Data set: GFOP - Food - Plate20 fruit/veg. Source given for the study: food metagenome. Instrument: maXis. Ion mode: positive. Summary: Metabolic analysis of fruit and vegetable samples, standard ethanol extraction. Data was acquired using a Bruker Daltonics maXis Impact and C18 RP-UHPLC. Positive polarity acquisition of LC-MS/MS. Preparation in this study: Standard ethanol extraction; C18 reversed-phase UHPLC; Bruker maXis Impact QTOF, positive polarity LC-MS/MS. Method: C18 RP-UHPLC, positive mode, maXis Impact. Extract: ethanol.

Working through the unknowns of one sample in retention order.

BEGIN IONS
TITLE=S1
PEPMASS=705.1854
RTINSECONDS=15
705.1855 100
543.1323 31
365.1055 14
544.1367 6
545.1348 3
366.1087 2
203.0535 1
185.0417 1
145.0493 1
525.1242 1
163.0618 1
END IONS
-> Tentative composition C27H38NaO20+. (p = 0.59).
Assigned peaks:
  365.1055: C12H22NaO11+
  543.1323: C21H28NaO15+
  705.1855: precursor

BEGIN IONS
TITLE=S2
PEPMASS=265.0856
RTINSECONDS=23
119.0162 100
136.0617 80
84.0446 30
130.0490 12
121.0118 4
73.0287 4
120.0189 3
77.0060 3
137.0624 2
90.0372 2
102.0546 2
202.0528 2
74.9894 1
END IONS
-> [M+H]+ of C9H16N2O5S, probably Glutamyl-S-methylcysteine, CSCC(NC(=O)CCC(N)C(=O)O)C(=O)O. Likely class: Carboxylic acids and derivatives. (p = 0.71).
Assigned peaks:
  84.0446: C4H6NO+
  119.0162: C4H7O2S+
  130.0490: C5H8NO3+
Chance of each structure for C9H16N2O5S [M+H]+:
  Glutamyl-S-methylcysteine, CSCC(NC(=O)CCC(N)C(=O)O)C(=O)O (0.71)
  none of these (0.29)

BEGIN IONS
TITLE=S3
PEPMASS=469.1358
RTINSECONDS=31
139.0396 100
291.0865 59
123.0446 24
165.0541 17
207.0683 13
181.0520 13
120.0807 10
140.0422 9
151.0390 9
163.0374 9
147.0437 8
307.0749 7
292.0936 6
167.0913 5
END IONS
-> Small ions: 139.0396 C7H7O3+, 123.0446 C7H7O2+, 120.0807 C8H10N+. Formula candidates: C22H21N4O8+, score 0.22. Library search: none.

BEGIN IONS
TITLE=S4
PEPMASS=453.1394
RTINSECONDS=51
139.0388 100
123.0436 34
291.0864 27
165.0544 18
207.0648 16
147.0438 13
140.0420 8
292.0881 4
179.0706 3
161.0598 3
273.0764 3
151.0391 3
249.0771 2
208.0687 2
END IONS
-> Tentatively Catechin 7-O-glucopyranoside, OCC1OC(Oc2cc(O)c3c(c2)OC(c2ccc(O)c(O)c2)C(O)C3)C(O)C(O)C1O or a related isomer (C21H24O11, [M+H]+). Likely class: Flavonoids. (p = 0.53).
Assigned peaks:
  123.0436: C7H7O2+
  139.0388: C7H7O3+
  147.0438: C9H7O2+
  165.0544: C9H9O3+
  207.0648: C11H11O4+
  291.0864: C15H15O6+
Chance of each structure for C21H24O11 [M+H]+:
  Catechin 7-O-glucopyranoside, OCC1OC(Oc2cc(O)c3c(c2)OC(c2ccc(O)c(O)c2)C(O)C3)C(O)C(O)C1O (0.34)
  Catechin-5-O-glucoside, OCC1OC(Oc2cc(O)cc3c2CC(O)C(c2ccc(O)c(O)c2)O3)C(O)C(O)C1O (0.17)
  Catechin 4'-O-glucopyranoside, OCC1OC(Oc2ccc(C3Oc4cc(O)cc(O)c4CC3O)cc2O)C(O)C(O)C1O (0.07)
  Catechin 3'-glucoside, OCC1OC(Oc2cc(C3Oc4cc(O)cc(O)c4CC3O)ccc2O)C(O)C(O)C1O (0.05)
  none of these (0.37)

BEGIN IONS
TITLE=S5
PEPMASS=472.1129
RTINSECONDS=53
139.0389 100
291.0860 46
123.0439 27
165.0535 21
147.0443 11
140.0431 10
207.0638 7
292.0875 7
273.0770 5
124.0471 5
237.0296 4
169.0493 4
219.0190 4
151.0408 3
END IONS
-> Small ions: 139.0389 C7H7O3+, 123.0439 C7H7O2+. No formula scored well. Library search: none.

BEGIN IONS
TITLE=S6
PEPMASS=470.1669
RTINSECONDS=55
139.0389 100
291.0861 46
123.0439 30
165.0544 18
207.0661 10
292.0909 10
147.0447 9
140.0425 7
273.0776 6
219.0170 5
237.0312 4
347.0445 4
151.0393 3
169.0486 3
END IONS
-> Tentatively Catechin 7-O-glucopyranoside, OCC1OC(Oc2cc(O)c3c(c2)OC(c2ccc(O)c(O)c2)C(O)C3)C(O)C(O)C1O or a related isomer (C21H24O11, [M+NH4]+). Likely class: Flavonoids. (p = 0.53).
Assigned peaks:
  123.0439: C7H7O2+
  139.0389: C7H7O3+
  147.0447: C9H7O2+
  165.0544: C9H9O3+
  291.0861: C15H15O6+
Chance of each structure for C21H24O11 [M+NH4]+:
  Catechin 7-O-glucopyranoside, OCC1OC(Oc2cc(O)c3c(c2)OC(c2ccc(O)c(O)c2)C(O)C3)C(O)C(O)C1O (0.31)
  Catechin 3-O-glucose, OCC1OC(OC2Cc3c(O)cc(O)cc3OC2c2ccc(O)c(O)c2)C(O)C(O)C1O (0.11)
  Catechin-5-O-glucoside, OCC1OC(Oc2cc(O)cc3c2CC(O)C(c2ccc(O)c(O)c2)O3)C(O)C(O)C1O (0.10)
  Catechin 3'-glucoside, OCC1OC(Oc2cc(C3Oc4cc(O)cc(O)c4CC3O)ccc2O)C(O)C(O)C1O (0.04)
  Catechin 4'-O-glucopyranoside, OCC1OC(Oc2ccc(C3Oc4cc(O)cc(O)c4CC3O)cc2O)C(O)C(O)C1O (0.04)
  none of these (0.40)

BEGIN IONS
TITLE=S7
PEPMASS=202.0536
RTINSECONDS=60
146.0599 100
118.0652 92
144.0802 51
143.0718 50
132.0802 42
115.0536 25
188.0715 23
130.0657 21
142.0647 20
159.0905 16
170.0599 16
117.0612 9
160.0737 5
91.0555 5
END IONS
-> Small ions: 142.0647 C10H8N+. No formula scored well. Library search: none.

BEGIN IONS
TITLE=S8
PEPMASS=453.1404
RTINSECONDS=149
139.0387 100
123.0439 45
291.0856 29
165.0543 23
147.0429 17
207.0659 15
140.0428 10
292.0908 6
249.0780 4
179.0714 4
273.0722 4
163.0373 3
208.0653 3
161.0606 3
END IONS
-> Tentatively Catechin 7-O-glucopyranoside, OCC1OC(Oc2cc(O)c3c(c2)OC(c2ccc(O)c(O)c2)C(O)C3)C(O)C(O)C1O or a related isomer (C21H24O11, [M+H]+). Likely class: Flavonoids. (p = 0.53).
Assigned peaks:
  123.0439: C7H7O2+
  139.0387: C7H7O3+
  165.0543: C9H9O3+
  207.0659: C11H11O4+
  291.0856: C15H15O6+
Chance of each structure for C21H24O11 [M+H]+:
  Catechin 7-O-glucopyranoside, OCC1OC(Oc2cc(O)c3c(c2)OC(c2ccc(O)c(O)c2)C(O)C3)C(O)C(O)C1O (0.31)
  Catechin-5-O-glucoside, OCC1OC(Oc2cc(O)cc3c2CC(O)C(c2ccc(O)c(O)c2)O3)C(O)C(O)C1O (0.17)
  Catechin 4'-O-glucopyranoside, OCC1OC(Oc2ccc(C3Oc4cc(O)cc(O)c4CC3O)cc2O)C(O)C(O)C1O (0.07)
  Catechin 3'-glucoside, OCC1OC(Oc2cc(C3Oc4cc(O)cc(O)c4CC3O)ccc2O)C(O)C(O)C1O (0.05)
  none of these (0.40)

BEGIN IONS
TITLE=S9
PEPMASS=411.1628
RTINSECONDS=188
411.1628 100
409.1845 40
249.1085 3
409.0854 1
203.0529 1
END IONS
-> Ion C18H28NaO9+, likely [M+Na]+ of C18H28O9; structure open.

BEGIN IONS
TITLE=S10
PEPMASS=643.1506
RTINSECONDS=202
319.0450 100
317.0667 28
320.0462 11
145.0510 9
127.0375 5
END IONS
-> [M+H]+ of C27H30O18; probably Myricetin 3,3'-digalactoside, O=c1c(OC2OC(CO)C(O)C(O)C2O)c(-c2cc(O)c(O)c(OC3OC(CO)C(O)C(O)C3O)c2)oc2cc(O)cc(O)c12 or a near isomer. Likely class: Flavonoids. (p = 0.82).
Assigned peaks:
  317.0667: C16H13O7+
  319.0450: C15H11O8+
Chance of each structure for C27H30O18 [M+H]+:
  Myricetin 3,3'-digalactoside, O=c1c(OC2OC(CO)C(O)C(O)C2O)c(-c2cc(O)c(O)c(OC3OC(CO)C(O)C(O)C3O)c2)oc2cc(O)cc(O)c12 (0.15)
  O=c1c(OC2OC(CO)C(OC3OC(CO)C(O)C(O)C3O)C(O)C2O)c(-c2cc(O)c(O)c(O)c2)oc2cc(O)cc(O)c12 (0.11)
  myricetin 3-O-glucosyl-(1->2)-glucoside, O=c1c(OC2OC(CO)C(O)C(O)C2OC2OC(CO)C(O)C(O)C2O)c(-c2cc(O)c(O)c(O)c2)oc2cc(O)cc(O)c12 (0.07)
  O=c1c(OC2OC(COC3OC(CO)C(O)C(O)C3O)C(O)C(O)C2O)c(-c2cc(O)c(O)c(O)c2)oc2cc(O)cc(O)c12 (0.07)
  Complanatoside A, O=c1c(OC2OC(CO)C(O)C(O)C2O)c(-c2cc(O)c(OC3OC(CO)C(O)C(O)C3O)c(O)c2)oc2cc(O)cc(O)c12 (0.03)
  none of these (0.57)

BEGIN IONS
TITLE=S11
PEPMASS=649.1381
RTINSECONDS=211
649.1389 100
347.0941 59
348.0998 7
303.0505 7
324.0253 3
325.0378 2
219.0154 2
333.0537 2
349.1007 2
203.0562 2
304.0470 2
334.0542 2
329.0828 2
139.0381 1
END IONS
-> [M+Na]+ of C27H30O17; probably Quercetin 3-O-sophoroside, O=c1c(OC2OC(CO)C(O)C(O)C2OC2OC(CO)C(O)C(O)C2O)c(-c2ccc(O)c(O)c2)oc2cc(O)cc(O)c12 or a near isomer. Likely class: Flavonoids. (p = 0.89).
Assigned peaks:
  303.0505: C15H11O7+
  347.0941: C12H20NaO10+
  649.1389: precursor
Chance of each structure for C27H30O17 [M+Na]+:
  Quercetin 3-gentiobioside, O=c1c(OC2OC(COC3OC(CO)C(O)C(O)C3O)C(O)C(O)C2O)c(-c2ccc(O)c(O)c2)oc2cc(O)cc(O)c12 (0.10)
  Quercetin 3-O-sophoroside, O=c1c(OC2OC(CO)C(O)C(O)C2OC2OC(CO)C(O)C(O)C2O)c(-c2ccc(O)c(O)c2)oc2cc(O)cc(O)c12 (0.03)
  none of these (0.87)

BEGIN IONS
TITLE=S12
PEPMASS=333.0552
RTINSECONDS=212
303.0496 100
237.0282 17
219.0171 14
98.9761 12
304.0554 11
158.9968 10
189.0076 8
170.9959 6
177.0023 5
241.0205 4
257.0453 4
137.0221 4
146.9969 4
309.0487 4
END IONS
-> Likely metal adduct ion. (p = 0.60)

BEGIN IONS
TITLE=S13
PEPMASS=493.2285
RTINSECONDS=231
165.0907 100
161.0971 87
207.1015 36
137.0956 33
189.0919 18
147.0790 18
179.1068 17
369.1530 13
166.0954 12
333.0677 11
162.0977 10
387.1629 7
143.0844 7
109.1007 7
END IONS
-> Small ions: 109.1007 C8H13+. No formula scored well. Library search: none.

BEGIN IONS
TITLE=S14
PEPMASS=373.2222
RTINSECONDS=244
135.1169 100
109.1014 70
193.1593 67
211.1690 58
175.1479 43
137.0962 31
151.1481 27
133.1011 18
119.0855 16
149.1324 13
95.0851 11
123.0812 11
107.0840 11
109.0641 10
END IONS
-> Ion C19H33O7+, likely [M+H]+ of C19H32O7; structure open. Likely class: Fatty Acyls. (p = 0.98).
Assigned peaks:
  95.0851: C7H11+
  109.0641: C7H9O+
  109.1014: C8H13+
  119.0855: C9H11+
  123.0812: C8H11O+
  133.1011: C10H13+
  135.1169: C10H15+
  137.0962: C9H13O+
  149.1324: C11H17+
  151.1481: C11H19+
  175.1479: C13H19+
  193.1593: C13H21O+
  211.1690: C13H23O2+
Chance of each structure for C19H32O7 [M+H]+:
  CC1=CC(=O)CC(C)(C)C1CCC(C)OC1OC(CO)C(O)C(O)C1O (0.12)
  none of these (0.88)

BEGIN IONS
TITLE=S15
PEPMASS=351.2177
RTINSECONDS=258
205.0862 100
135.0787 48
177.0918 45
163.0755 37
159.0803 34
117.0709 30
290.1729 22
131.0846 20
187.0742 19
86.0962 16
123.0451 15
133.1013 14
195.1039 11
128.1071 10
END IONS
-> Small ions: 133.1013 C10H13+, 128.1071 C7H14NO+, 86.0962 C5H12N+. No formula scored well. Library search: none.

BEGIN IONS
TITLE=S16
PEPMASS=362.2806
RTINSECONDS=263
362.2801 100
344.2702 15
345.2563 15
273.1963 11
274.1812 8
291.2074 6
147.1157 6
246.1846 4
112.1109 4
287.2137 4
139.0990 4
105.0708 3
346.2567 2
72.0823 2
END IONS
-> Tentative composition C21H36N3O2+. (p = 0.90).
Assigned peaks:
  105.0708: C8H9+
  246.1846: C16H24NO+
  273.1963: C17H25N2O+ loss of C4H11NO
  274.1812: C17H24NO2+ loss of C4H12N2
  291.2074: C17H27N2O2+ loss of C4H9N
  344.2702: C21H34N3O+ loss of H2O
  362.2801: precursor

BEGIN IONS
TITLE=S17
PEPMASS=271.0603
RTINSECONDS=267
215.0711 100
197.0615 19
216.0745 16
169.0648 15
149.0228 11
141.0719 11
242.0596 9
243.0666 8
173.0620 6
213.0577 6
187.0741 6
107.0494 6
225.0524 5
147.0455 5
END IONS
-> Tentatively Eriodictyol, O=C1CC(c2ccc(O)c(O)c2)Oc2cc(O)cc(O)c21 or a related isomer (C15H12O6, [M+H-H2O]+). This ion alone may not settle the call. (p = 0.51).
Assigned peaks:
  107.0494: C7H7O+
  149.0228: C8H5O3+
  169.0648: C12H9O+
  215.0711: C13H11O3+ loss of C2O2

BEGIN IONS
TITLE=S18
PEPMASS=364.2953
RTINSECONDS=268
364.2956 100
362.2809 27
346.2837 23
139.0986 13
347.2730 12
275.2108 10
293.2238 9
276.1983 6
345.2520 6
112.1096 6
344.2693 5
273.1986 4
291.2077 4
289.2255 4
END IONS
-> Precursor loses H2O to 346.2837. No formula scored well. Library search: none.

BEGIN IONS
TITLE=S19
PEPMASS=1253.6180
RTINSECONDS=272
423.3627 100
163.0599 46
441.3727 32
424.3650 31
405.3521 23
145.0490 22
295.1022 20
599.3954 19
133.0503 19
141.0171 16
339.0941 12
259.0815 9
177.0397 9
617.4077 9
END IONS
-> Tentatively CC1(C)CC(OC2OCC(O)C(O)C2OC2OC(CO)C(O)C(O)C2O)C2(C)CCC3(C)C(=CCC4C5(C)CCC(OC6OC(C(=O)O)C(O)C(O)C6OC6OC(CO)C(O)C(O)C6OC6OC(CO)C(O)C(O)C6O)C(C)(CO)C5CCC43C)C2C1 or a related isomer (C59H96O28, [M+H]+). (p = 0.51).
Assigned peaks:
  133.0503: C5H9O4+
  145.0490: C6H9O4+
  163.0599: C6H11O5+
  177.0397: C6H9O6+
  259.0815: C11H15O7+
  295.1022: C11H19O9+
  405.3521: C30H45+
  423.3627: C30H47O+
  441.3727: C30H49O2+

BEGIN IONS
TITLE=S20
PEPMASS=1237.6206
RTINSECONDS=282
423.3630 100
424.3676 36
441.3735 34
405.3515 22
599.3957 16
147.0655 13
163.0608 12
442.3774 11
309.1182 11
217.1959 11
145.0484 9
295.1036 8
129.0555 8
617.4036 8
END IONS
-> Tentatively CC1OC(OC2C(OC3C(OC4CCC5(C)C(CCC6(C)C5CC=C5C7CC(C)(C)CC(OC8OCC(O)C(O)C8OC8OC(CO)C(O)C(O)C8O)C7(C)CCC56C)C4(C)CO)OC(C(=O)O)C(O)C3O)OC(CO)C(O)C2O)C(O)C(O)C1O or a related isomer (C59H96O27, [M+H]+). (p = 0.52).
Assigned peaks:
  129.0555: C6H9O3+
  147.0655: C6H11O4+
  163.0608: C6H11O5+
  217.1959: C16H25+
  309.1182: C12H21O9+
  405.3515: C30H45+
  423.3630: C30H47O+
  441.3735: C30H49O2+
Chance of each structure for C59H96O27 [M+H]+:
  CC1OC(OC2C(OC3C(C(=O)O)OC(OC4CCC5(C)C(CCC6(C)C5CCC57OCC8(CCC(C)(C)CC85)C(O)CC67C)C4(C)C)C(OC4OC(CO)C(OC5OC(CO)C(O)C5O)C(O)C4O)C3O)OC(CO)C(O)C2O)C(O)C(O)C1O (0.07)
  CC1OC(OC2C(OC3C(O)C(C(=O)O)OC(OC4CCC5(C)C(CCC6(C)C5CCC57OCC8(CCC(C)(C)CC85)C(O)CC67C)C4(C)C)C3OC3OC(CO)C(OC4OCC(O)C(O)C4O)C(O)C3O)OC(CO)C(O)C2O)C(O)C(O)C1O (0.06)
  CC1OC(OC2C(OC3C(OC4CCC5(C)C(CCC6(C)C5CC=C5C7CC(C)(C)CC(OC8OCC(O)C(O)C8OC8OC(CO)C(O)C(O)C8O)C7(C)CCC56C)C4(C)CO)OC(C(=O)O)C(O)C3O)OC(CO)C(O)C2O)C(O)C(O)C1O (0.04)
  none of these (0.83)

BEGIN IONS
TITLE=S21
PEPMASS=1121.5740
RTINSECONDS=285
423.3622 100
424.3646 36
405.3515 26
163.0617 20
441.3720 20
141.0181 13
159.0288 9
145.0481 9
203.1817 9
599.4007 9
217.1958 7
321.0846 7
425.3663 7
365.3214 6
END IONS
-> Tentatively Camellioside D, CC1(C)CCC2(CO)C(O)CC3(C)C(=CCC4C5(C)CCC(OC6OC(C(=O)O)C(O)C(OC7OC(CO)C(O)C(O)C7OC7OC(CO)C(O)C(O)C7O)C6OC6OC(CO)C(O)C(O)C6O)C(C)(C)C5CCC43C)C2C1 or a related isomer (C54H88O24, [M+H]+). Likely class: Prenol lipids. (p = 0.52).
Assigned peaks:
  141.0181: C6H5O4+
  159.0288: C6H7O5+
  217.1958: C16H25+
  365.3214: C27H41+
  405.3515: C30H45+
  423.3622: C30H47O+
  441.3720: C30H49O2+
Chance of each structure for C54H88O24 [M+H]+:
  Camellioside D, CC1(C)CCC2(CO)C(O)CC3(C)C(=CCC4C5(C)CCC(OC6OC(C(=O)O)C(O)C(OC7OC(CO)C(O)C(O)C7OC7OC(CO)C(O)C(O)C7O)C6OC6OC(CO)C(O)C(O)C6O)C(C)(C)C5CCC43C)C2C1 (0.07)
  CC1(C)CC(OC2OC(CO)C(O)C(O)C2O)C2(C)CCC3(C)C(=CCC4C5(C)CCC(OC6OC(C(=O)O)C(O)C(O)C6OC6OC(CO)C(O)C(O)C6OC6OC(CO)C(O)C(O)C6O)C(C)(CO)C5CCC43C)C2C1 (in silico) (0.03)
  none of these (0.90)

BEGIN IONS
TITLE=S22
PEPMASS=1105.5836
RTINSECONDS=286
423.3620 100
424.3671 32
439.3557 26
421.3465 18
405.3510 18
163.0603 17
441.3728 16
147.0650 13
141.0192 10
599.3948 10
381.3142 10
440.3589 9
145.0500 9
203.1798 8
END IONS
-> Tentatively CC1OC(OC2C(OC3C(OC4C(OC5CCC6(C)C(CCC7(C)C6CC=C6C8CC(C)(C)CC(O)C8(C)CCC67C)C5(C)CO)OC(C(=O)O)C(O)C4O)OC(CO)C(O)C3O)OC(CO)C(O)C2O)C(O)C(O)C1O or a related isomer (C54H88O23, [M+H]+). Likely class: Prenol lipids. (p = 0.52).
Assigned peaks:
  145.0500: C6H9O4+
  147.0650: C6H11O4+
  163.0603: C6H11O5+
  203.1798: C15H23+
  381.3142: C27H41O+
  405.3510: C30H45+
  421.3465: C30H45O+
  423.3620: C30H47O+
  439.3557: C30H47O2+
  441.3728: C30H49O2+
Chance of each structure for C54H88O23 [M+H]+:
  Primulic acid, CC1OC(OC2C(OC3CCC4(C)C(CCC5(C)C4CC=C4C6CC(C)(C)CCC6(CO)C(O)CC45C)C3(C)C)OC(C(=O)O)C(OC3OC(COC4OC(CO)C(O)C(O)C4O)C(O)C(O)C3O)C2O)C(O)C(O)C1O (0.09)
  CC1OC(OC2C(OC3OC(CO)C(O)C(O)C3OC3OC(CO)C(O)C(O)C3O)OC(C(=O)OC3CCC4(C)C(CCC5(C)C4CC=C4C6CC(C)(C)CCC6(CO)C(O)CC45C)C3(C)C)C(O)C2O)C(O)C(O)C1O (0.07)
  CC1OC(OC2C(OC3C(OC4C(OC5CCC6(C)C(CCC7(C)C6CC=C6C8CC(C)(C)CC(O)C8(C)CCC67C)C5(C)CO)OC(C(=O)O)C(O)C4O)OC(CO)C(O)C3O)OC(CO)C(O)C2O)C(O)C(O)C1O (0.05)
  Comploside II, CC1OC(OC2C(OC3C(OC4CCC5(C)C(CCC6(C)C5CC=C5C7CC(C)(C)CC(OC8OC(CO)C(O)C(O)C8O)C7(C)CCC56C)C4(C)CO)OC(C(=O)O)C(O)C3O)OC(CO)C(O)C2O)C(O)C(O)C1O (0.05)
  none of these (0.74)

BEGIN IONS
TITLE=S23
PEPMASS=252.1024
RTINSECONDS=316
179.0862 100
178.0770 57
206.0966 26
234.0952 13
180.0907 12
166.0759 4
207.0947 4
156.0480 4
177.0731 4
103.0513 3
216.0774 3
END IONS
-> Ion C16H14NO2+, likely [M+H]+ of C16H13NO2; structure open. (p = 0.85).
Assigned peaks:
  178.0770: C14H10+•
  179.0862: C14H11+ loss of C2H3NO2
  206.0966: C15H12N+ loss of CH2O2

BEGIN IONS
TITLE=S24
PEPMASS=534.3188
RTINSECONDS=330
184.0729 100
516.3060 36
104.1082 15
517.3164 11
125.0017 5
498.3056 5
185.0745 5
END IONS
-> A weak lead: LPC 18:3;O, C26H48NO8P, [M+H]+. (p = 0.50).
Assigned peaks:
  184.0729: C5H15NO4P+
  517.3164: C26H48NO7P+•

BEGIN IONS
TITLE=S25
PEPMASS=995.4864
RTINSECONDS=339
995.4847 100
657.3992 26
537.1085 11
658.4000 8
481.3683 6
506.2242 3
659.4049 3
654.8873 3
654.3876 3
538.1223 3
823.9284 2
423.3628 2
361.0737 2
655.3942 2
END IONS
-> Ion C48H76NaO20+, likely [M+Na]+ of C48H76O20; structure open. This ion alone may not settle the call. (p = 0.89).
Assigned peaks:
  361.0737: C12H18NaO11+
  423.3628: C30H47O+
  481.3683: C32H49O3+
  506.2242: C37H30O2+•
  995.4847: precursor

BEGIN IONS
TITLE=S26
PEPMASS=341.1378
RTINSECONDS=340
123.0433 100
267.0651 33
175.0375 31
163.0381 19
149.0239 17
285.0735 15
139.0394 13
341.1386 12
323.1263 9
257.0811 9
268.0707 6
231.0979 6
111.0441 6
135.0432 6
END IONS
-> Tentatively 5-Deoxykievitone, CC(C)=CCc1c(O)ccc2c1OCC(c1ccc(O)cc1O)C2=O or a related isomer (C20H20O5, [M+H]+). Likely class: Isoflavonoids. (p = 0.62).
Assigned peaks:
  111.0441: C6H7O2+
  123.0433: C7H7O2+
  135.0432: C8H7O2+
  139.0394: C7H7O3+
  149.0239: C8H5O3+
  163.0381: C9H7O3+
  257.0811: C15H13O4+ loss of C5H8O
  267.0651: C16H11O4+ loss of C4H10O
  341.1386: precursor
Chance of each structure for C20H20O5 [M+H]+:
  5-Deoxykievitone, CC(C)=CCc1c(O)ccc2c1OCC(c1ccc(O)cc1O)C2=O (0.24)
  CC(C)=CCc1c(O)ccc2c1OC(=O)C(c1ccc(O)cc1O)C2 (0.05)
  2'-hydroxyneobavaisoflavanone, CC(C)=CCc1c(O)ccc(C2COc3cc(O)ccc3C2=O)c1O (0.04)
  CC(C)=CCc1cc2c(cc1O)OCC(c1ccc(O)cc1O)C2=O (0.03)
  none of these (0.64)

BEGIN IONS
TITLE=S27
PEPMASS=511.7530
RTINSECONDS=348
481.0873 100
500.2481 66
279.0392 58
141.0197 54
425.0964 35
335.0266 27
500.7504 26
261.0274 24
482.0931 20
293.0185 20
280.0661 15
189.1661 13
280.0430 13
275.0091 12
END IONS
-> No formula scored well. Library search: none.

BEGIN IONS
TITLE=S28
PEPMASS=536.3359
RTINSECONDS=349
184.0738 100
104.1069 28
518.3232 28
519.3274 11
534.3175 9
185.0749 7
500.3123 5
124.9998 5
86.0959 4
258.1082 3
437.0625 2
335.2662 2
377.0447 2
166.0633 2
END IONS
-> Ion C26H51NO8P+, likely [M+H]+ of C26H50NO8P; structure open. Likely class: Glycerophospholipids. (p = 0.80).
Assigned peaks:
  86.0959: C5H12N+
  104.1069: C5H14NO+
  124.9998: C2H6O4P+
  184.0738: C5H15NO4P+
  500.3123: C26H47NO6P+ loss of 2 H2O
  518.3232: C26H49NO7P+ loss of H2O

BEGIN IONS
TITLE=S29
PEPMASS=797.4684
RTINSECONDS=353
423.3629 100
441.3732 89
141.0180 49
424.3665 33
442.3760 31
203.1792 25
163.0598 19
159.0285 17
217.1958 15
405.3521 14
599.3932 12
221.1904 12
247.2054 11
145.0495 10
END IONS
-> Tentatively Soyasaponin III, CC1(C)CC(O)C2(C)CCC3(C)C(=CCC4C5(C)CCC(OC6OC(C(=O)O)C(O)C(O)C6OC6OC(CO)C(O)C(O)C6O)C(C)(CO)C5CCC43C)C2C1 or a related isomer (C42H68O14, [M+H]+). Likely class: Prenol lipids. (p = 0.69).
Assigned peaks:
  141.0180: C6H5O4+
  145.0495: C6H9O4+
  159.0285: C6H7O5+
  163.0598: C6H11O5+
  203.1792: C15H23+
  217.1958: C16H25+
  221.1904: C15H25O+
  247.2054: C17H27O+
  405.3521: C30H45+
  423.3629: C30H47O+
  441.3732: C30H49O2+
  599.3932: C36H55O7+
Chance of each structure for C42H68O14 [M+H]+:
  Soyasaponin III, CC1(C)CC(O)C2(C)CCC3(C)C(=CCC4C5(C)CCC(OC6OC(C(=O)O)C(O)C(O)C6OC6OC(CO)C(O)C(O)C6O)C(C)(CO)C5CCC43C)C2C1 (0.69)
  CC1(C)CC2C3=CCC4C5(C)CCC(OC6OC(C(=O)O)C(O)C(O)C6OC6OC(CO)C(O)C(O)C6O)C(C)(CO)C5CCC4(C)C3(C)CCC2(C)CC1O (0.07)
  none of these (0.24)
